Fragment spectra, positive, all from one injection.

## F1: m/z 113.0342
peak 113.0343 999 <precursor>; peak 70.0288 299 <C3H4NO+ (HNCO lost)>; peak 96.0078 204 <C4H2NO2+ (NH3 lost)>; peak 71.9402 163; peak 69.0448 141 <C3H5N2+ (CO2 lost)>; peak 99.0058 52; peak 67.0543 45; peak 95.0488 37; peak 90.9476 35; peak 90.0005 35
-> Tentatively Uracil, O=c1cc[nH]c(=O)[nH]1 (C4H4N2O2, [M+H]+). Confidence 0.62. Eluted at 792 s.
Candidates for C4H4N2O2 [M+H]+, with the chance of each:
0.62 Uracil, O=c1cc[nH]c(=O)[nH]1
0.38 not listed

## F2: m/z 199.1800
peak 74.0963 999 <C4H12N+>; peak 199.1797 709 <precursor>; peak 100.0756 284 <C5H10NO+ (C6H13N lost)>; peak 157.1012 39; peak 158.1519 38; peak 56.9970 33; peak 155.8937 31
-> Likely formula C11H22N2O ([M+H]+, ion C11H23N2O+). Confidence 0.83. Eluted at 788 s.
Candidates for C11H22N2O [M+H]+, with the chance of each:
0.19 3-cyclohexyl-1,1-diethylurea, CCN(CC)C(=O)NC1CCCCC1
0.81 not listed

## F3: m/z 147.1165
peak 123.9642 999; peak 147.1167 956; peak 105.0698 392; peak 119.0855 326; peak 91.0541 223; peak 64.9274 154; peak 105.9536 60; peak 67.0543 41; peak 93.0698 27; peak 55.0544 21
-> Best ion formula, uncertain: C11H15+. Eluted at 824 s.

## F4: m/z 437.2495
peak 437.2508 999 <precursor>; peak 391.2446 665 <C21H36NaO5+ (CH2O2 lost)>; peak 331.2233 230 <C19H32NaO3+>; peak 377.2282 119 <C20H34NaO5+ (C2H4O2 lost)>; peak 373.2347 25; peak 144.0442 20; peak 419.3006 11; peak 401.3082 10; peak 109.1011 10; peak 299.7505 9
-> Best ion formula, uncertain: C22H38NaO7+. Confidence 0.58. Eluted at 785 s.

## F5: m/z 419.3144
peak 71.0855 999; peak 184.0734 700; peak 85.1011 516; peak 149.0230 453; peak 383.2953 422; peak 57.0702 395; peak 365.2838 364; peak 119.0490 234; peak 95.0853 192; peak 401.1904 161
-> Neutral losses: 3 H2O to 365.2838. Small ions: 95.0853 C7H11+, 85.1011 C6H13+, 71.0855 C5H11+, 57.0702 C4H9+. Formula: undetermined. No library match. Eluted at 807 s.

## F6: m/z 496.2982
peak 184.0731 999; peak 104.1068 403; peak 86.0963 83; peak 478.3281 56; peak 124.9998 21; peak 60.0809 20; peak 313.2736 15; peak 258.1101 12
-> Small ions: 104.1068 C5H14NO+, 86.0963 C5H12N+. Commonly read as 104.1068 (choline), though other structures fit. Formula: undetermined. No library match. Eluted at 820 s.

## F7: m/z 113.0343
peak 113.0343 999 <precursor>; peak 70.0287 339 <C3H4NO+ (HNCO lost)>; peak 96.0077 176 <C4H2NO2+ (NH3 lost)>; peak 71.9402 157; peak 69.0447 111 <C3H5N2+ (CO2 lost)>; peak 96.0806 47; peak 67.0543 38; peak 69.0334 36; peak 90.0005 21; peak 70.0651 21
-> Tentatively Uracil, O=c1cc[nH]c(=O)[nH]1 (C4H4N2O2, [M+H]+). Confidence 0.63. Eluted at 784 s.
Candidates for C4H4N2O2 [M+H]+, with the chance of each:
0.63 Uracil, O=c1cc[nH]c(=O)[nH]1
0.37 not listed

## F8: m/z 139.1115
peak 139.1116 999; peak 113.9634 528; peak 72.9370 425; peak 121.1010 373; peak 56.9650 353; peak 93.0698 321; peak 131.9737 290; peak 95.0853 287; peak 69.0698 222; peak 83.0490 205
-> Composition C9H15O+; not identified further. Eluted at 790 s.

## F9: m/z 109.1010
peak 67.0543 999 <C5H7+ (C3H6 lost)>; peak 86.0063 938; peak 109.1011 933 <precursor>; peak 81.0697 322 <C6H9+ (C2H4 lost)>; peak 95.0117 237; peak 79.0540 84 <C6H7+ (C2H6 lost)>; peak 81.0334 82; peak 74.9975 78; peak 87.0039 72; peak 55.0545 63 <C4H7+ (C4H6 lost)>
-> Best ion formula, uncertain: C8H13+. Confidence 0.63. Eluted at 802 s.

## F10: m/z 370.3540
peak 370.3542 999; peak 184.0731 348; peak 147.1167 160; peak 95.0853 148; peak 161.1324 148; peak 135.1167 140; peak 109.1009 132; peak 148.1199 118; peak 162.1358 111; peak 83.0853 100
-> Small ions: 161.1324 C12H17+, 147.1167 C11H15+, 135.1167 C10H15+, 109.1009 C8H13+, 95.0853 C7H11+, 83.0853 C6H11+. Formula: undetermined. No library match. Eluted at 820 s.

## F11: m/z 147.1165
peak 147.1166 999 <precursor>; peak 119.0853 428 <C9H11+ (C2H4 lost)>; peak 105.0697 394 <C8H9+ (C3H6 lost)>; peak 124.0147 320; peak 123.9641 227; peak 91.0539 97 <C7H7+ (C4H8 lost)>; peak 142.0249 54; peak 64.9274 39; peak 145.1003 33; peak 128.9505 29
-> Best ion formula, uncertain: C11H15+. Confidence 0.89. Eluted at 782 s.

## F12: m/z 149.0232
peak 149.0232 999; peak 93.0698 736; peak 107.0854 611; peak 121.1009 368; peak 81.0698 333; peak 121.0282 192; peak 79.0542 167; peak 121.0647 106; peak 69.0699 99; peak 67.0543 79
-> Composition C8H5O3+; not identified further. This scan alone may not settle the call. Eluted at 804 s.

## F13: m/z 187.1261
peak 88.0214 999 <C3H6NS+ (C6H13N lost)>; peak 187.1262 939 <precursor>; peak 145.1007 258; peak 83.0853 206 <C6H11+>; peak 159.1167 146; peak 131.0851 125; peak 142.0685 81 <C7H12NS+ (C2H7N lost)>; peak 117.8844 68; peak 90.0301 65; peak 59.9114 57
-> Tentatively 3-cyclohexyl-1,1-dimethylthiourea, CN(C)C(=S)NC1CCCCC1 (C9H18N2S, [M+H]+). Confidence 0.54. Eluted at 794 s.
Candidates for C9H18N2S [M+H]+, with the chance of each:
0.54 3-cyclohexyl-1,1-dimethylthiourea, CN(C)C(=S)NC1CCCCC1
0.46 not listed

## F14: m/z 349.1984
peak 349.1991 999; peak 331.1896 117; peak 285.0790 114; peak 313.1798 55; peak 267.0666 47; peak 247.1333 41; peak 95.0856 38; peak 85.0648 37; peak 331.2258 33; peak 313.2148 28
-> Small ions: 95.0856 C7H11+, 85.0648 C5H9O+. Formula: undetermined. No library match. Eluted at 799 s.

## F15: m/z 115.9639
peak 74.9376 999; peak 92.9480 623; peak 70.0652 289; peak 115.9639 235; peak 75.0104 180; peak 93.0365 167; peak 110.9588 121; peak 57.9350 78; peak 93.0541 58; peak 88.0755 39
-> Likely inorganic or metal-containing ion. Confidence 0.80. Eluted at 802 s.

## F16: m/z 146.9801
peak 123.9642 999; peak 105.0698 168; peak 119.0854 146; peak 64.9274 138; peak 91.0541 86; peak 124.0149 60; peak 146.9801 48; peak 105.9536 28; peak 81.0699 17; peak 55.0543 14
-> Formula: undetermined. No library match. Eluted at 795 s.

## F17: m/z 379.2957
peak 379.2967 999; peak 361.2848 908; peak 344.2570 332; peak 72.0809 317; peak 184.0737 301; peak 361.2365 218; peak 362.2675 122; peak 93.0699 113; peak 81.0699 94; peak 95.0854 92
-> Neutral losses: H2O to 361.2848. Tentative formulas, best first: C22H39N2O3+ 0.85. The first would be C22H38N2O3 as [M+H]+. If C22H39N2O3+: peaks explained: 362.2675 C22H36NO3+, 361.2848 C22H37N2O2+, 344.2570 C22H34NO2+, 95.0854 C7H11+, 93.0699 C7H9+, 81.0699 C6H9+, 72.0809 C4H10N+. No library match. Eluted at 791 s.

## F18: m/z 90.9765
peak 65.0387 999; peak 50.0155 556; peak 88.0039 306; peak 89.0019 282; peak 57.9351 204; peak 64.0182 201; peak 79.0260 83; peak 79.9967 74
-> Formula: undetermined. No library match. Eluted at 810 s.

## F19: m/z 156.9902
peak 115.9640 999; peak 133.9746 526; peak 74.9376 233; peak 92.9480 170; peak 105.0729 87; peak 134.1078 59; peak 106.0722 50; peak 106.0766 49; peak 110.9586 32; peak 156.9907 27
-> Likely inorganic or metal-containing ion. Confidence 0.80. Eluted at 809 s.

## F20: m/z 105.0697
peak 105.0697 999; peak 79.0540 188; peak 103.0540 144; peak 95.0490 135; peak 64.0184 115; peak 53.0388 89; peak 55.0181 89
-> Composition C8H9+; not identified further. Eluted at 782 s.

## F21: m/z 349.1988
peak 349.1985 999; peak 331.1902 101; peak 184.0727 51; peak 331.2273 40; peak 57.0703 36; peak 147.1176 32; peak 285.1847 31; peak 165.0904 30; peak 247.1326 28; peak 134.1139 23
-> Small ions: 57.0703 C4H9+. Formula: undetermined. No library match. Eluted at 809 s.

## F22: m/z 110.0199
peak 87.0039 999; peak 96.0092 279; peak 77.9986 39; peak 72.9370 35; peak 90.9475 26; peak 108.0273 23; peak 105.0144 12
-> Probably not a sample metabolite as such: magnesium adduct ion, MgC2H4N3O+. Confidence 0.92. Eluted at 821 s.

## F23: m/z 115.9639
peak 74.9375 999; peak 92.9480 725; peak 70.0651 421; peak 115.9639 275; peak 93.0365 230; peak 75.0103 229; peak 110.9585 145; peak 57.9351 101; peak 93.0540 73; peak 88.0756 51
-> Likely inorganic or metal-containing ion. Confidence 0.80. Eluted at 811 s.

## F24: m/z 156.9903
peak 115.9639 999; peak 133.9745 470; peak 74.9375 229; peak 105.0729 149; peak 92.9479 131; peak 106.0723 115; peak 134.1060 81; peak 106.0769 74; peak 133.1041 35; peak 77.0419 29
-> Likely inorganic or metal-containing ion. This scan alone may not settle the call. Confidence 0.78. Eluted at 823 s.

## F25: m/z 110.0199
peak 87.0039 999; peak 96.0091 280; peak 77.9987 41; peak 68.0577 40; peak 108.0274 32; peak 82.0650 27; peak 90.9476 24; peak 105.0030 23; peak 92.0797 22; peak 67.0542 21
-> Probably not a sample metabolite as such: magnesium adduct ion, MgC2H4N3O+. Confidence 0.92. Eluted at 787 s.

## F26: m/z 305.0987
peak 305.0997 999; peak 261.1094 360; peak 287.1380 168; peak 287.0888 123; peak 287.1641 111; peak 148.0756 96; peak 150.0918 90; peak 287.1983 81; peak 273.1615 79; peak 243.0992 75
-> Best ion formula, uncertain: C14H18NaO6+. Eluted at 794 s.

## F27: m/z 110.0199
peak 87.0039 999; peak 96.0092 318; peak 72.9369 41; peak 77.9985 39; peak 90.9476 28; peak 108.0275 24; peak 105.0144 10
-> Probably not a sample metabolite as such: magnesium adduct ion, MgC2H4N3O+. Confidence 0.92. Eluted at 814 s.

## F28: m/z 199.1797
peak 74.0964 999 <C4H12N+>; peak 199.1802 844 <precursor>; peak 100.0755 323 <C5H10NO+ (C6H13N lost)>; peak 143.0849 54; peak 117.8976 40; peak 82.8714 31
-> Likely formula C11H22N2O ([M+H]+, ion C11H23N2O+). Confidence 0.81. Eluted at 807 s.
Candidates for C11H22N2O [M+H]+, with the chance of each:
0.42 3-cyclohexyl-1,1-diethylurea, CCN(CC)C(=O)NC1CCCCC1
0.58 not listed

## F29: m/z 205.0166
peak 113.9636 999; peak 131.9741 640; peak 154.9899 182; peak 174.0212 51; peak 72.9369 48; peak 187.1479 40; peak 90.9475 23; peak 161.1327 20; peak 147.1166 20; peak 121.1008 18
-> Likely inorganic or metal-containing ion. Confidence 0.80. Eluted at 826 s.

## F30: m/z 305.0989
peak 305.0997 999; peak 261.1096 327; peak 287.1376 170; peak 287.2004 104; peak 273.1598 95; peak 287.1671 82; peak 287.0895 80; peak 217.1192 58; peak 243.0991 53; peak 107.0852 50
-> Likely formula C14H18O6 ([M+Na]+, ion C14H18NaO6+). Eluted at 801 s.

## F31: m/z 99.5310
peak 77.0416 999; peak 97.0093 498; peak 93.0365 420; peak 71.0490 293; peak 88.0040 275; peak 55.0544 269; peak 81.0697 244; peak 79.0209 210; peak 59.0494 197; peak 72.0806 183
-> Formula: undetermined. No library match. Eluted at 788 s.

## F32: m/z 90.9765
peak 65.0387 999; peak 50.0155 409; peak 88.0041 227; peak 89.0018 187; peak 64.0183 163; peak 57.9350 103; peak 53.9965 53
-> Formula: undetermined. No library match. Eluted at 801 s.

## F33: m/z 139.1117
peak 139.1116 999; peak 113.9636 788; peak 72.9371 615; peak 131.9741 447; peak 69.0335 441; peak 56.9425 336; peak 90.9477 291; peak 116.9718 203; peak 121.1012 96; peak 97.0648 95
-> Best ion formula, uncertain: C9H15O+. Much of the strong signal is not assigned to this ion. Eluted at 802 s.

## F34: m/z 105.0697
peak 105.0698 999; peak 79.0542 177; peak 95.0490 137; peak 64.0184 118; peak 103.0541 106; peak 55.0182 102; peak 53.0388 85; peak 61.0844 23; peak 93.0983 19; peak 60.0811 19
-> Composition C8H9+; not identified further. Eluted at 818 s.

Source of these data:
Sample origin: Homo sapiens
Method: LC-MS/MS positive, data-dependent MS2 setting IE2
Material: stool
Treatment: omnivore diet
Extract: lyophilized
Title: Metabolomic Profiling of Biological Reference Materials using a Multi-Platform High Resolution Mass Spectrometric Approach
